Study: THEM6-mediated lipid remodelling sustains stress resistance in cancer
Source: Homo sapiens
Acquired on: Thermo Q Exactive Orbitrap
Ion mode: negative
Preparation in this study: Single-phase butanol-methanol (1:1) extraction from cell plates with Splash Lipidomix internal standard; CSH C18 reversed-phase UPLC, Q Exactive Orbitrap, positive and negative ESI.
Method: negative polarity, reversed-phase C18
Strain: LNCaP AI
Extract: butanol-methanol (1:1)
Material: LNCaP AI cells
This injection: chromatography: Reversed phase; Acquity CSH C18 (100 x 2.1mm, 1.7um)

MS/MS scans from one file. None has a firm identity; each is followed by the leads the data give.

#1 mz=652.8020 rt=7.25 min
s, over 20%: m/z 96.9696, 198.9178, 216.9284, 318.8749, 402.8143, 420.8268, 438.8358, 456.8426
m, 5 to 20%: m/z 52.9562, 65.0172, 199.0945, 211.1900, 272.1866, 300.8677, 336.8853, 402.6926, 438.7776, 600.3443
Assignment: Reads as inorganic or metal-containing ion. (p = 0.80)

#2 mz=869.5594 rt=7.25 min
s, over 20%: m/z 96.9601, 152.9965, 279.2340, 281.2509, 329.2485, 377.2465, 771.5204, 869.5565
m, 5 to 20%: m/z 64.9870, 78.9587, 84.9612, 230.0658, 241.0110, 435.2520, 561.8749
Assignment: Ion formula probably C47H82O12P-.
Peak assignments: 78.9587 O3P- | 152.9965 C3H6O5P- | 279.2340 C18H31O2- | 329.2485 C22H33O2- | 377.2465 C19H38O5P- | 435.2520 C21H40O7P- | 771.5204 C42H76O10P- (C5H6O2 lost) | 869.5565 C47H82O12P- (precursor)

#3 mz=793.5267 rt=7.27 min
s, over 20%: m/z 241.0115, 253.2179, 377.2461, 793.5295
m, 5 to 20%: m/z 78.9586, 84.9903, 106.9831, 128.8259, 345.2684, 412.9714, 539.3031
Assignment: No confident formula. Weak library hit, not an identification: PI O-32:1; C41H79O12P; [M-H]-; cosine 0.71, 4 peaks.

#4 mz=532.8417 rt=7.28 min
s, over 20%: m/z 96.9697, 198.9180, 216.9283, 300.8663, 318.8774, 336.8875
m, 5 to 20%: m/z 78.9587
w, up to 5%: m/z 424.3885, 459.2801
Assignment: Reads as inorganic or metal-containing ion. (p = 0.80)

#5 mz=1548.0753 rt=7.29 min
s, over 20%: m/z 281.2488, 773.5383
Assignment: Ion formula probably C84H157O20P2-.
Peak assignments: 281.2488 C18H33O2-

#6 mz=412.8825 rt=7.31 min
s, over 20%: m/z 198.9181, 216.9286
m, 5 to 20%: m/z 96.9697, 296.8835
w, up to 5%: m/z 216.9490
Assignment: Reads as inorganic or metal-containing ion. (p = 0.80)

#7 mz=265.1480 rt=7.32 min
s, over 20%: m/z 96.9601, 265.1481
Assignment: Formula candidates: C12H25O4S- (score 0.24, explains 60%). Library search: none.

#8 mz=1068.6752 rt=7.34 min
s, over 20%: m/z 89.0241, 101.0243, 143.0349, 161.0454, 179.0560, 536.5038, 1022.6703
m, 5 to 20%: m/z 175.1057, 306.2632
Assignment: The ion is C53H98NO20-. (p = 0.97).
Peak assignments: 89.0241 C3H5O3- | 101.0243 C4H5O3- | 143.0349 C6H7O4- | 161.0454 C6H9O5- | 179.0560 C6H11O6-

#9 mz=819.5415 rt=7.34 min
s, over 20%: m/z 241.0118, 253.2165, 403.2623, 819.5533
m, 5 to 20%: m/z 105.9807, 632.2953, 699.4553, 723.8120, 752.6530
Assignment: Likely formula C43H81O12P ([M-H]-, ion C43H80O12P-). (p = 0.85).
Peak assignments: 241.0118 C6H10O8P- | 253.2165 C16H29O2- | 403.2623 C21H40O5P-

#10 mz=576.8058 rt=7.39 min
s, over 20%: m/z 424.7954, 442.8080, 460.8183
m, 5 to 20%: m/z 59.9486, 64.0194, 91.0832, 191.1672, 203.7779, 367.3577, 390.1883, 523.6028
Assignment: Reads as inorganic or metal-containing ion. (p = 0.80)

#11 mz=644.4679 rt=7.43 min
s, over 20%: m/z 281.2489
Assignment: Probably PE O-30:2, C35H68NO7P, as [M-H]-. (p = 0.72).
Peak assignments: 281.2489 C18H33O2-

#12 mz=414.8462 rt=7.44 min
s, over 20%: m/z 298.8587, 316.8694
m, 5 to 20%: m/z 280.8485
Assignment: Reads as inorganic or metal-containing ion. (p = 0.80)

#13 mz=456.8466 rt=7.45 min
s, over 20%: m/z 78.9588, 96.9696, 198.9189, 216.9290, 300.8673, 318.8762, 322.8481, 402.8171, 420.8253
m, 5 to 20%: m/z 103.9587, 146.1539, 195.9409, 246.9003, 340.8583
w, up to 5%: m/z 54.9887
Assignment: Reads as inorganic or metal-containing ion. (p = 0.80)

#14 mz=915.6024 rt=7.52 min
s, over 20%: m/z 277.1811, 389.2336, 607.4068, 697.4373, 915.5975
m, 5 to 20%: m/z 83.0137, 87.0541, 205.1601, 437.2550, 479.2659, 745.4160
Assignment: Tentatively CC(C)(C)c1cc(CCC(=O)OCC(CO)(COC(=O)CCc2cc(C(C)(C)C)c(O)c(C(C)(C)C)c2)COC(=O)CCc2cc(C(C)(C)C)c(O)c(C(C)(C)C)c2)cc(C(C)(C)C)c1O (C56H84O10, [M-H]-). (p = 0.62).
Candidates for C56H84O10 [M-H]-, with the chance of each: CC(C)(C)c1cc(CCC(=O)OCC(CO)(COC(=O)CCc2cc(C(C)(C)C)c(O)c(C(C)(C)C)c2)COC(=O)CCc2cc(C(C)(C)C)c(O)c(C(C)(C)C)c2)cc(C(C)(C)C)c1O 62% | not listed 38%
Peak assignments: 83.0137 C4H3O2- | 205.1601 C14H21O- | 277.1811 C17H25O3- | 389.2336 C23H33O5- | 437.2550 C24H37O7- | 479.2659 C26H39O8- | 915.5975 C56H83O10- (precursor)

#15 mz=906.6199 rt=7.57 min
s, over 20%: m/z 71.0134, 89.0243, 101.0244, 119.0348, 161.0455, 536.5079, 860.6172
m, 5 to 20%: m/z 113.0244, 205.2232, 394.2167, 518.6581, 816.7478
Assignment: The ion is C47H88NO15-. (p = 0.97).
Peak assignments: 71.0134 C3H3O2- | 89.0243 C3H5O3- | 101.0244 C4H5O3- | 113.0244 C5H5O3- | 119.0348 C4H7O4- | 161.0455 C6H9O5- | 394.2167 C28H28NO-
